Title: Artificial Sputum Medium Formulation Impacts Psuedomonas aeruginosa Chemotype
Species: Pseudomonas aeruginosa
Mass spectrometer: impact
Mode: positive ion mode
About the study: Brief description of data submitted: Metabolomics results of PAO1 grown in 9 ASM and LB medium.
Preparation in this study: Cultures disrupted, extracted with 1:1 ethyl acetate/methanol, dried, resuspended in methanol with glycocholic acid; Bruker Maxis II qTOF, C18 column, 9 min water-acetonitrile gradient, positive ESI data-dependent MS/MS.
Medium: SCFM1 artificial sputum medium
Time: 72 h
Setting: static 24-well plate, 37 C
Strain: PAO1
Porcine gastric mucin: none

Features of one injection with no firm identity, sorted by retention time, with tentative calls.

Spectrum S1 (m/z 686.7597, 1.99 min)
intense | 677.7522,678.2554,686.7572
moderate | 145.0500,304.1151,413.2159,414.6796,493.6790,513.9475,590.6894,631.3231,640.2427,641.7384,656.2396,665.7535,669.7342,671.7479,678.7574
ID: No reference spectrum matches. No formula scored well. Mass differences fit NH3 to 669.7342, CH3NO to 641.7384.

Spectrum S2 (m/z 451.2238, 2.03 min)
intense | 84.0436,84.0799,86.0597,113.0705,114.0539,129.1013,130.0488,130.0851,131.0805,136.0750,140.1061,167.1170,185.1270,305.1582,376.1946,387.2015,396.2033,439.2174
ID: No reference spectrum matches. No formula scored well. Low-mass fragments fit 131.0805 C5H11N2O2+, 130.0488 C5H8NO3+, 114.0539 C5H8NO2+, 113.0705 C5H9N2O+, 86.0597 C4H8NO+, 84.0799 C5H10N+, 84.0436 C4H6NO+. Often a marker: 84.0799 (lysine or pipecolate immonium), 84.0436 (glutamate or glutamine fragment); isomers are possible.

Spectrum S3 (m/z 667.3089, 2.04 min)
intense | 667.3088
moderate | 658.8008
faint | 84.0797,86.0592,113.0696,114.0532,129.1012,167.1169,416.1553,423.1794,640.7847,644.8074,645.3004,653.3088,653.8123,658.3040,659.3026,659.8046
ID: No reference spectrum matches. No formula scored well. Low-mass fragments fit 113.0696 C5H9N2O+, 86.0592 C4H8NO+, 84.0797 C5H10N+. Often a marker: 84.0797 (lysine or pipecolate immonium); isomers are possible.

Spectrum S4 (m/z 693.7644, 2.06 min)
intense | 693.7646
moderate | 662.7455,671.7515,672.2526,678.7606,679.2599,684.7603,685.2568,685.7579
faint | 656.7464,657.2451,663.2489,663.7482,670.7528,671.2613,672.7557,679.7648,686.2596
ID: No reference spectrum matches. No formula scored well.

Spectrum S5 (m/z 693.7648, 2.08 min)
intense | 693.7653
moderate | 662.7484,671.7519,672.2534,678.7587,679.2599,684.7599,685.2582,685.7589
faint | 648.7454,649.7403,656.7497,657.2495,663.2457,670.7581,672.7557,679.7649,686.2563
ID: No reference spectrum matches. No formula scored well. Mass differences fit CH3NO to 648.7454.

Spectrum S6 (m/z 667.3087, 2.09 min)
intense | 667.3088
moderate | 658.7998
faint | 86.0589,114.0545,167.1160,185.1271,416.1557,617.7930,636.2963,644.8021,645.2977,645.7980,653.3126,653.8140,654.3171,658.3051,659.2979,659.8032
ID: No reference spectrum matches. No formula scored well. Low-mass fragments fit 114.0545 C5H8NO2+, 86.0589 C4H8NO+.

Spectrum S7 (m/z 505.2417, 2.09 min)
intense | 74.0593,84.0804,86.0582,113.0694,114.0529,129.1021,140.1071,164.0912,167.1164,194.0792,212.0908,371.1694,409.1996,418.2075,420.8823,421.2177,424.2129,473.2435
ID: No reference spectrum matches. No formula scored well. Low-mass fragments fit 140.1071 C8H14NO+, 129.1021 C6H13N2O+, 84.0804 C5H10N+, 74.0593 C3H8NO+. Often a marker: 84.0804 (lysine or pipecolate immonium); isomers are possible.

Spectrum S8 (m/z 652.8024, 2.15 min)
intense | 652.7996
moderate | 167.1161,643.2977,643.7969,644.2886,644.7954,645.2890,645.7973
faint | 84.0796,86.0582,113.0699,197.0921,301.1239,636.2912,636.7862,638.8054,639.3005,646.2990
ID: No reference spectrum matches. No formula scored well. Low-mass fragments fit 113.0699 C5H9N2O+, 84.0796 C5H10N+. Often a marker: 84.0796 (lysine or pipecolate immonium); isomers are possible.

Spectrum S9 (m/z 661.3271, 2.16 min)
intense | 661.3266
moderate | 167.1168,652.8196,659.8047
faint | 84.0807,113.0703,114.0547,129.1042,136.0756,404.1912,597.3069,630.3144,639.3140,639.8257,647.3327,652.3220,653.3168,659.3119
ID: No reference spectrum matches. No formula scored well. Low-mass fragments fit 136.0756 C8H10NO+, 114.0547 C5H8NO2+, 113.0703 C5H9N2O+, 84.0807 C5H10N+. Often a marker: 136.0756 (tyrosine immonium); isomers are possible.

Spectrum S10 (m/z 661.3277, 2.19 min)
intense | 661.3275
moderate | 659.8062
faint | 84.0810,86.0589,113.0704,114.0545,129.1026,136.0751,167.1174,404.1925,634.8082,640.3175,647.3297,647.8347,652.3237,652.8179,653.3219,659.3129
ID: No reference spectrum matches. No formula scored well. Low-mass fragments fit 167.1174 C9H15N2O+, 136.0751 C8H10NO+, 114.0545 C5H8NO2+, 113.0704 C5H9N2O+, 86.0589 C4H8NO+, 84.0810 C5H10N+. Often a marker: 136.0751 (tyrosine immonium); isomers are possible.

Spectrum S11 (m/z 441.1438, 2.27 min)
intense | 108.0447 [C6H6NO+],124.0867 [C6H10N3+ from *Nc1nc(C)cc(C)n1],156.0119,186.0323,204.0421,254.1016 [C12H16NO5+ from *c1ccc(NC2OC(CO)C(O)C(O)C2O)cc1],318.0643 [C12H16NO7S+ from *S(=O)(=O)c1ccc(NC2OC(CO)C(O)C(O)C2O)cc1],441.1432 [C18H25N4O7S+ (precursor)]
moderate | 70.0648 [C4H8N+],85.0285 [C4H5O2+],93.0555,122.0626 [C4H12NOS+],127.0385 [C6H7O3+],134.0605,136.0755 [C8H10NO+],145.0496,238.1078,321.1005
ID: [M+H]+ of C18H24N4O7S, probably Cc1cc(C)nc(NS(=O)(=O)c2ccc(NC3OC(CO)C(O)C(O)C3O)cc2)n1. Likely class: Benzene and substituted derivatives. (p = 0.76).
Ranked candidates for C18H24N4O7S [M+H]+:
- 76% Cc1cc(C)nc(NS(=O)(=O)c2ccc(NC3OC(CO)C(O)C(O)C3O)cc2)n1
- 24% none of these

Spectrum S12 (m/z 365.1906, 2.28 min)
intense | 128.1062 [C7H14NO+],230.1385 [C11H20NO4+ (C4H9NO4 lost)],245.1499
moderate | 86.0963 [C5H12N+],129.1105,132.0642 [C5H10NO3+],132.1018 [C6H14NO2+],164.1078,194.1170 [C11H16NO2+ (C4H13NO6 lost)],199.1442 [C10H19N2O2+ (C5H10O6 lost)],203.1382 [C9H19N2O3+ (C6H10O5 lost)],281.1501
faint | 86.0589 [C4H8NO+],152.1037,188.0925,212.1302,225.1237,235.1441 [C13H19N2O2+ (C2H10O6 lost)]
ID: Best ion formula, uncertain: C15H29N2O8+. The call may need more than this one scan. (p = 0.56)

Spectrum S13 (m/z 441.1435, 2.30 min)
intense | 108.0442 [C6H6NO+],124.0863 [C6H10N3+ from *Nc1nc(C)cc(C)n1],145.0475,156.0102 [C6H6NO2S+],186.0322,204.0426,254.1029,441.1447 [C18H25N4O7S+ (precursor)]
moderate | 92.0485 [C6H6N+],121.0522 [C7H7NO+•],122.0586 [C7H8NO+],134.0585 [C8H8NO+],136.0764,146.0608,238.1073 [C12H16NO4+],318.0632 [C12H16NO7S+ from *S(=O)(=O)c1ccc(NC2OC(CO)C(O)C(O)C2O)cc1],321.0988,327.1655 [C14H23N4O5+ (C4H2O2S lost)]
ID: [M+H]+ of C18H24N4O7S, probably Cc1cc(C)nc(NS(=O)(=O)c2ccc(NC3OC(CO)C(O)C(O)C3O)cc2)n1. Likely class: Benzene and substituted derivatives. (p = 0.75).
Ranked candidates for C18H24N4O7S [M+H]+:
- 75% Cc1cc(C)nc(NS(=O)(=O)c2ccc(NC3OC(CO)C(O)C(O)C3O)cc2)n1
- 25% none of these

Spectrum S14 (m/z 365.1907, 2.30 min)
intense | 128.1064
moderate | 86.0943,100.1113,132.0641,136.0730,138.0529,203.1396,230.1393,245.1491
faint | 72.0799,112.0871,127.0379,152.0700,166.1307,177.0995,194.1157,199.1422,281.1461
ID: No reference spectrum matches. Ranked ion formulas (unconfirmed): C15H29N2O8+ 0.18. Mass differences fit C6H10O5 to 203.1396. Low-mass fragments fit 132.0641 C5H10NO3+, 100.1113 C6H14N+.

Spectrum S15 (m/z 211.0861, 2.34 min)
intense | 168.0682 [C11H8N2+•],196.0621 [C12H8N2O+•],211.0860 [C13H11N2O+ (precursor)]
moderate | 84.0815,98.9526,117.0622,136.0768,137.9936,142.0520 [C9H6N2+•],150.0352,165.0086,169.0725,183.0895,197.0701 [C12H9N2O+ (CH2 lost)]
faint | 150.9371,169.9944,184.0765,197.2328
ID: Likely formula C13H10N2O ([M+H]+, ion C13H11N2O+). This scan alone may not settle the call. (p = 0.89).
Ranked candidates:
- 35% Pyocyanin, C[n+]1c2ccccc2nc2c([O-])cccc21 as [M+H]+
- 5% 1-Methoxyphenazine, COc1cccc2nc3ccccc3nc12 as [M+H]+
- 4% C[n+]1c2ccccc2nc2cc(O)ccc21 as [M]+
- 56% none of these

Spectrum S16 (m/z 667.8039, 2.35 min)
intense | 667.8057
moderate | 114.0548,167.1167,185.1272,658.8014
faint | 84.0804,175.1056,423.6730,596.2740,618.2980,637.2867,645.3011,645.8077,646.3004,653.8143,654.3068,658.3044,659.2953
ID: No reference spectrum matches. No formula scored well. Low-mass fragments fit 114.0548 C5H8NO2+, 84.0804 C5H10N+. Often a marker: 84.0804 (lysine or pipecolate immonium); isomers are possible.

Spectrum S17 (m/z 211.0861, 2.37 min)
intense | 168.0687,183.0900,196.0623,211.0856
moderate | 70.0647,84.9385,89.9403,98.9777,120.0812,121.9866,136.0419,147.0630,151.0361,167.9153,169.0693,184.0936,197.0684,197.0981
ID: Ion formula C13H11N2O+; adduct and structure open. This scan alone may not settle the call.

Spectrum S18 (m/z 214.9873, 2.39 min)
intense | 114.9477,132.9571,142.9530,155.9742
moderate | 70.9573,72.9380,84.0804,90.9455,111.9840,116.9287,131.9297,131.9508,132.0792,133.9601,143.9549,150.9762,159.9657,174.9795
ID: Likely inorganic or metal-containing ion. (p = 0.80)

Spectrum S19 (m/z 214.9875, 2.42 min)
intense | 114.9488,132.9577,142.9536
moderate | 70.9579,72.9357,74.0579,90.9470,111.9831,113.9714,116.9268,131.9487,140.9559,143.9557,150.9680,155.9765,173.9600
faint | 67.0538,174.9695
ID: Likely inorganic or metal-containing ion. (p = 0.80)

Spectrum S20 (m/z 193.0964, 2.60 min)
intense | 97.0382 [C4H5N2O+ (C6H8O lost)],125.0704 [C6H9N2O+ (C4H4O lost)],135.0436 [C8H7O2+ (C2H6N2 lost)]
moderate | 69.0313,70.0661,72.9388,84.0486,95.0590 [C5H7N2+ (C5H6O2 lost)],96.0438 [C5H6NO+ (C5H7NO lost)],97.0777,107.0503,112.9527,130.9640,132.9641,140.9581,146.0558
faint | 111.9832,126.0673
ID: Likely formula C10H12N2O2 ([M+H]+, ion C10H13N2O2+). This scan alone may not settle the call. (p = 0.80)

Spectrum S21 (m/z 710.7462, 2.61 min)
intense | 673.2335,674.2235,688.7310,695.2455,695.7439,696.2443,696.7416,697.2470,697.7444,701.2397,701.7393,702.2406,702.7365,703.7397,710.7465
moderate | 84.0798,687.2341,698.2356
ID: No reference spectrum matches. No formula scored well. Low-mass fragments fit 84.0798 C5H10N+. Often a marker: 84.0798 (lysine or pipecolate immonium); isomers are possible.

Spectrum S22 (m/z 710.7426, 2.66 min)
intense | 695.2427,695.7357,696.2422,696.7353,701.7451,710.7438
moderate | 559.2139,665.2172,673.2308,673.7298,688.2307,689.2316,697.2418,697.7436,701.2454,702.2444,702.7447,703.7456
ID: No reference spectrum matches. No formula scored well.

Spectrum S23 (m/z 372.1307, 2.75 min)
intense | 210.0773 [C13H10N2O+•],211.0844 [C13H11N2O+ (C7H6F3N lost)],212.0916,372.1311 [C20H17F3N3O+ (precursor)]
moderate | 85.0278,107.0518,130.0853,132.1013,154.0595,169.1321,182.0837,197.0704 [C12H9N2O+ (C8H8F3N lost)],197.1292,215.0804,242.1499,243.1331,252.0889,357.1093
ID: Tentatively O=C(Nc1cccc(C(F)(F)F)c1)c1ccccc1NCc1ccncc1 (C20H16F3N3O, [M+H]+). This scan alone may not settle the call. (p = 0.61).
Ranked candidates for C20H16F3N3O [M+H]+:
- 61% O=C(Nc1cccc(C(F)(F)F)c1)c1ccccc1NCc1ccncc1
- 39% none of these

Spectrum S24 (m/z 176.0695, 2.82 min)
intense | 130.0640 [C9H8N+ (CH2O2 lost)],158.0600 [C10H8NO+ (H2O lost)],159.0666 [C10H9NO+•],160.0718,176.0709 [C10H10NO2+ (precursor)]
moderate | 86.0571,92.8995,98.9740,103.0550,105.0561,106.0644 [C7H8N+ (C3H2O2 lost)],117.0523,118.0591,119.0377,129.0479,129.0636,134.0603 [C8H8NO+ (C2H2O lost)],162.0569
ID: Likely formula C10H9NO2 ([M+H]+, ion C10H10NO2+). This scan alone may not settle the call. (p = 0.92).
Ranked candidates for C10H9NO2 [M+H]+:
- 8% 6-Methoxyquinoline N-oxide, COc1ccc2c(ccc[n+]2[O-])c1
- 6% Cc1cc(O)c2ccccc2[n+]1[O-] (in silico)
- 3% 2-methoxy-1-oxidoquinolin-1-ium, COc1ccc2ccccc2[n+]1[O-]
- 83% none of these

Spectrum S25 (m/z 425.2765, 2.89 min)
intense | 116.0697 [C5H10NO2+],169.1341,183.1490 [C10H19N2O+],197.1279 [C10H17N2O2+],211.1438 [C11H19N2O2+],212.1464,234.0783,310.2144 [C19H26N4+•]
moderate | 70.0638,86.0963 [C5H12N+],120.0792 [C8H10N+],124.0873,128.1061 [C7H14NO+],170.1343,215.1391 [C10H19N2O3+],300.0548,405.1257,423.1329
ID: Likely formula C21H36N4O5 ([M+H]+, ion C21H37N4O5+). This scan alone may not settle the call. (p = 0.90).
Ranked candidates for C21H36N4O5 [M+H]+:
- 12% CC(C)CC(N)C(=O)N1CCCC1C(=O)NC(C(=O)N1CCCC1C(=O)O)C(C)C (in silico)
- 4% CCC(C)C(N)C(=O)N1CCCC1C(=O)NC(C(=O)N1CCCC1C(=O)O)C(C)C (in silico)
- 84% none of these
